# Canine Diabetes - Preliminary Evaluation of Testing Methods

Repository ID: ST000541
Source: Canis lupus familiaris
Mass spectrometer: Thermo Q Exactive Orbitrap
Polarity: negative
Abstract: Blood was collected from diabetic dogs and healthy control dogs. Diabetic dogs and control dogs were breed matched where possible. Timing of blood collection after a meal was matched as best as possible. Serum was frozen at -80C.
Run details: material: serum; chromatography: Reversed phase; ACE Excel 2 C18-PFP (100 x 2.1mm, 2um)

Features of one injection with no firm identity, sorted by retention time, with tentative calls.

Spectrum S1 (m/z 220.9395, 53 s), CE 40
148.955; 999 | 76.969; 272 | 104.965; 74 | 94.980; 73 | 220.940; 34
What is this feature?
Reads as inorganic or metal-containing ion. Estimated probability 0.80.

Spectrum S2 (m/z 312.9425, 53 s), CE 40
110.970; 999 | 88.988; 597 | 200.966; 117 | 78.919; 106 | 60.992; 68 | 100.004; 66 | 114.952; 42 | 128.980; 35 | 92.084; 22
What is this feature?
Reads as inorganic or metal-containing ion. Estimated probability 0.80.

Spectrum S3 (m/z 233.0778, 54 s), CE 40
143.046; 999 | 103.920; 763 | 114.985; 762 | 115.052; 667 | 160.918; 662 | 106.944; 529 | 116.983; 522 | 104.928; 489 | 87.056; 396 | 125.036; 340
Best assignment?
C8H13N2O6-; most likely C8H14N2O6 as [M-H]-. No structure assigned. Much of the strong signal is not assigned to this ion. The spectrum may be mixed.

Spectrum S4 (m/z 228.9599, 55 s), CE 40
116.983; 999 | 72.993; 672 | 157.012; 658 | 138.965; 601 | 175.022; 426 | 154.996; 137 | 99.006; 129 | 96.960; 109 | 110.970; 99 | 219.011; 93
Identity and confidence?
Reads as inorganic or metal-containing ion. This scan alone may not settle the call. Estimated probability 0.78.

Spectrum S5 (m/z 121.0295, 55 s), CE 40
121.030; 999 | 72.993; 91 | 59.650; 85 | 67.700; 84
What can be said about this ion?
Tentative composition C7H5O2-. Possibly formed in the source.

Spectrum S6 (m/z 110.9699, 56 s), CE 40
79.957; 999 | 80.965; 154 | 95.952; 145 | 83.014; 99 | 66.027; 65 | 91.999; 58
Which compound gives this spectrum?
Reads as inorganic or metal-containing ion. Estimated probability 0.80.

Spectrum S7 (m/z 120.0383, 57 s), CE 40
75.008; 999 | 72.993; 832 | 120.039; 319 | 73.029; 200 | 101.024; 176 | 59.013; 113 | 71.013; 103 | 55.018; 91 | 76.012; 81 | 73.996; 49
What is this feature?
Tentatively 4-Deoxythreonic acid, CC(O)C(O)C(=O)O or a related isomer (C4H8O4, [M-H]-). The selected precursor is its M+1 isotope peak. Estimated probability 0.68.

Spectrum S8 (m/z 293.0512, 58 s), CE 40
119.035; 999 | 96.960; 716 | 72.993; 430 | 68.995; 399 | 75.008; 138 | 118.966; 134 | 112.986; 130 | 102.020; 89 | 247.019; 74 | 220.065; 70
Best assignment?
No confident match or formula.

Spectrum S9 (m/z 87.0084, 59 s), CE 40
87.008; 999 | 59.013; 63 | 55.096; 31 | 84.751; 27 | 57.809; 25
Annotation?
Tentative composition C3H3O3-. This scan alone may not settle the call.

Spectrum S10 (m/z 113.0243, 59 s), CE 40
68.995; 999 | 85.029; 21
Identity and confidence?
C5H5O3-; most likely C5H6O3 as [M-H]-. No structure assigned. Much of the strong signal is not assigned to this ion. The spectrum may be mixed.

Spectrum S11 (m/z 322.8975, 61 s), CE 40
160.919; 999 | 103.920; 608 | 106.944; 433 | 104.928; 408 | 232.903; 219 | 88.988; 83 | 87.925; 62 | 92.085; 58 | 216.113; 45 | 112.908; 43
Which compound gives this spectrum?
Reads as inorganic or metal-containing ion. Estimated probability 0.80.

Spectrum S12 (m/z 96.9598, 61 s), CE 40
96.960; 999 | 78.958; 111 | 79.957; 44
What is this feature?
Composition HO4S-; not identified further. Possibly formed in the source.

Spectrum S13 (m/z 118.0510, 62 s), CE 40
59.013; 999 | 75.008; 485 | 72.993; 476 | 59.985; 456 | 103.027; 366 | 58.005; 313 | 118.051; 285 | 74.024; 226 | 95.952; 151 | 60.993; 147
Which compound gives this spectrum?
C4H8NO3-; most likely C4H9NO3 as [M-H]-. No structure assigned. Estimated probability 0.89.
Fragment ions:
- 59.013 C2H3O2- (loss of C2H5NO)
- 60.993 CHO3- (loss of C3H7N)
- 72.993 C2HO3- (loss of C2H7N)
- 74.024 C2H4NO2- (loss of C2H4O)
- 75.008 C2H3O3- (loss of C2H5N)
- 118.051 C4H8NO3- precursor

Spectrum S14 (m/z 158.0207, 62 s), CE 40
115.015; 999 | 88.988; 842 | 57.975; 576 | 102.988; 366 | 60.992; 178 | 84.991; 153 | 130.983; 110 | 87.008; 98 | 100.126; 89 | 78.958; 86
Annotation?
C4H4N3O4-; most likely C4H5N3O4 as [M-H]-. No structure assigned. Estimated probability 0.78.
Structure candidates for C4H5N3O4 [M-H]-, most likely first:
- (2,5-dioxoimidazolidin-4-yl) carbamate, NC(=O)OC1NC(=O)NC1=O 0.07
- dihydro-5-azaorotic acid, O=C1NC(=O)NC(C(=O)O)N1 0.04
- something else 0.89
Fragment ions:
- 60.992 CHO3- (loss of C3H3N3O)
- 87.008 C3H3O3- (loss of CHN3O)
- 88.988 C2HO4- (loss of C2H3N3)
- 115.015 C3H3N2O3- (loss of HNCO)

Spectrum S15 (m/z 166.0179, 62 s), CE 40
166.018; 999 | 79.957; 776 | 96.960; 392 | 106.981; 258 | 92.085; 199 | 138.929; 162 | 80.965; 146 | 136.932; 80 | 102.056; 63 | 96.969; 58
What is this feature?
Tentatively N-Acetyltaurine, CC(=O)NCCS(=O)(=O)O (C4H9NO4S, [M-H]-). Class: Organic sulfonic acids and derivatives. Estimated probability 0.68.
Structure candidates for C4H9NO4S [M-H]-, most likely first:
- N-Acetyltaurine, CC(=O)NCCS(=O)(=O)O 0.68
- something else 0.32
Fragment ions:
- 80.965 HO3S- (loss of C4H7NO)
- 96.960 HO4S- (loss of C4H7N)
- 102.056 C4H8NO2- (loss of O2S)
- 106.981 C2H3O3S- (loss of C2H5NO)
- 166.018 C4H8NO4S- precursor

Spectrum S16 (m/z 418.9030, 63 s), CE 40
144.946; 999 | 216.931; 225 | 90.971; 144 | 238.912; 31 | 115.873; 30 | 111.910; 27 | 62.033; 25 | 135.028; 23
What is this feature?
Reads as inorganic or metal-containing ion. Estimated probability 0.80.

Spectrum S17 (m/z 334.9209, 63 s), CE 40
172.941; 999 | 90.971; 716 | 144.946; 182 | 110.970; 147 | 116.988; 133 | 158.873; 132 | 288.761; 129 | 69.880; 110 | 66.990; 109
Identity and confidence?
Reads as inorganic or metal-containing ion. Estimated probability 0.80.

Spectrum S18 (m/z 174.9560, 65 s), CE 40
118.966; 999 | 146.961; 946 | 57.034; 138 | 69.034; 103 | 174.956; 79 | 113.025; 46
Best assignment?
Probably not a sample metabolite as such: calcium adduct ion, CaC3H3O6-. Estimated probability 0.89.

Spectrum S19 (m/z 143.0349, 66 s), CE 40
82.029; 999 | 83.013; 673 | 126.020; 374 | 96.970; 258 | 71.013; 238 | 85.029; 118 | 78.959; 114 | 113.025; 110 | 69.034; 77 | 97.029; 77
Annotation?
Composition C6H7O4-; not identified further. Much of the strong signal is not assigned to this ion.

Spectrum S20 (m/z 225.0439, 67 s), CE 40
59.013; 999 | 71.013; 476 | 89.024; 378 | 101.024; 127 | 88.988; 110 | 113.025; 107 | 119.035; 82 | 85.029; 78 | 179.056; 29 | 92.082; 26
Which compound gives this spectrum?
C7H13O6S-; most likely C7H14O6S as [M-H]-. No structure assigned. Estimated probability 0.71.
Structure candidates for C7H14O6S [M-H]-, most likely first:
- 2-(hydroxymethyl)-6-(sulfanylmethoxy)oxane-3,4,5-triol, OCC1OC(OCS)C(O)C(O)C1O 0.36
- 2-(hydroxymethyl)-6-methylsulfanyloxyoxane-3,4,5-triol, CSOC1OC(CO)C(O)C(O)C1O 0.20
- 6-(hydroxymethyl)-2-(sulfanylmethyl)oxane-2,3,4,5-tetrol, OCC1OC(O)(CS)C(O)C(O)C1O 0.03
- something else 0.41
Fragment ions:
- 59.013 C2H3O2-
- 71.013 C3H3O2-
- 85.029 C4H5O2-
- 88.988 C2HO4-
- 89.024 C3H5O3-
- 101.024 C4H5O3-
- 113.025 C5H5O3-
- 119.035 C4H7O4-

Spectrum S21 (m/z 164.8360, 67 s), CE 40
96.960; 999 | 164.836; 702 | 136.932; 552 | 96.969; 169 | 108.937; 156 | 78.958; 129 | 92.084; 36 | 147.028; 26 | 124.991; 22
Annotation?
Reads as inorganic or metal-containing ion. Estimated probability 0.80. The spectrum may be mixed.

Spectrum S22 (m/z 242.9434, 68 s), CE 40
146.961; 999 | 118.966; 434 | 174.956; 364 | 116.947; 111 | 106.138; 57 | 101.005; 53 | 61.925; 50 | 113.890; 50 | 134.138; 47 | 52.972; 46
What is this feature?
Reads as inorganic or metal-containing ion. Estimated probability 0.80.

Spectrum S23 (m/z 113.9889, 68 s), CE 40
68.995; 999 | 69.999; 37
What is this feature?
[M-H]- of C2HF3O2, probably Trifluoroacetic acid, O=C(O)C(F)(F)F. The selected precursor is its M+1 isotope peak. Estimated probability 0.77.

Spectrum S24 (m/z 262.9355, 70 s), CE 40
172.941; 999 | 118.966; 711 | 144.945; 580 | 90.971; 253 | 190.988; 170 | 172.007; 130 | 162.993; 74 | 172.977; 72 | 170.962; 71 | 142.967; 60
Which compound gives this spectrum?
Reads as inorganic or metal-containing ion. Estimated probability 0.80.

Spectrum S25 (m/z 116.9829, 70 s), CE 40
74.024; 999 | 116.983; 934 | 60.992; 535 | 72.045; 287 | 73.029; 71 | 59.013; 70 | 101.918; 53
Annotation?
C3HO5-; most likely C3H2O5 as [M-H]-. No structure assigned.

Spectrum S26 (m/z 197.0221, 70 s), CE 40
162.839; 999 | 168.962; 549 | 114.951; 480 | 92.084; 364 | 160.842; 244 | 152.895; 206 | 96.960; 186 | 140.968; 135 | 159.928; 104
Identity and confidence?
Reads as inorganic or metal-containing ion. Estimated probability 0.80. The spectrum may be mixed.

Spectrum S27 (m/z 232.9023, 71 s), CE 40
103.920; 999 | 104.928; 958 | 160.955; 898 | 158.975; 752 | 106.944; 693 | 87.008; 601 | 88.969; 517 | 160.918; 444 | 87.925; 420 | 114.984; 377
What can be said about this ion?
Reads as inorganic or metal-containing ion. Estimated probability 0.80. The spectrum may be mixed.

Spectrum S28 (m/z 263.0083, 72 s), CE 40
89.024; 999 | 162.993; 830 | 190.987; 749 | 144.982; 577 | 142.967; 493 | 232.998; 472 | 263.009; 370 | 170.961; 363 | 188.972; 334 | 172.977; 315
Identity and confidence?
Reads as inorganic or metal-containing ion. Estimated probability 0.80.

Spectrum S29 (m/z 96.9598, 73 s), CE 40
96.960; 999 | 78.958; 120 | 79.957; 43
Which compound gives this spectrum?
Composition HO4S-; not identified further. Possibly formed in the source.

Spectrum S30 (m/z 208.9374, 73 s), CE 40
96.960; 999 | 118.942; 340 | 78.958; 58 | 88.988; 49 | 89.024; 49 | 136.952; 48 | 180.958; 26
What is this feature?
Reads as inorganic or metal-containing ion. Estimated probability 0.80. The spectrum may be mixed.

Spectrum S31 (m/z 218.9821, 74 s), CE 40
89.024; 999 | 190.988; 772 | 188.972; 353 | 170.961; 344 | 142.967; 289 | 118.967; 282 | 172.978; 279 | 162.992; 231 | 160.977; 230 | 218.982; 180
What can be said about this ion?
Reads as inorganic or metal-containing ion. Estimated probability 0.80.

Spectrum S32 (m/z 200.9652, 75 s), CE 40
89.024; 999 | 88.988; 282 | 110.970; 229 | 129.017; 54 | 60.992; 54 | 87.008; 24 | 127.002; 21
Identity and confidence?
Reads as inorganic or metal-containing ion. This scan alone may not settle the call. Estimated probability 0.78. The spectrum may be mixed.

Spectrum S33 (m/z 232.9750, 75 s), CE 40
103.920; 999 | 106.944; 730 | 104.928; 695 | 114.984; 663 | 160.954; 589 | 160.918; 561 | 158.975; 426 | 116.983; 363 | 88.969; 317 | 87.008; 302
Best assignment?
Reads as inorganic or metal-containing ion. Estimated probability 0.80. The spectrum may be mixed.

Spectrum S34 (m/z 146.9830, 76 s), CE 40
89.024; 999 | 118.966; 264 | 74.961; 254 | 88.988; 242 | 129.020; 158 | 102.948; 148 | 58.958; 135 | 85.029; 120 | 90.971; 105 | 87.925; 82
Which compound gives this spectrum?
C3H5ClNaO3-; most likely C3H7ClO3 as [M+Na-2H]-. No structure assigned. Another ion of the same compound would help confirm this. Estimated probability 0.80.
Fragment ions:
- 74.961 HClNaO- (loss of C3H4O2)
- 89.024 C3H5O3- (loss of ClNa)
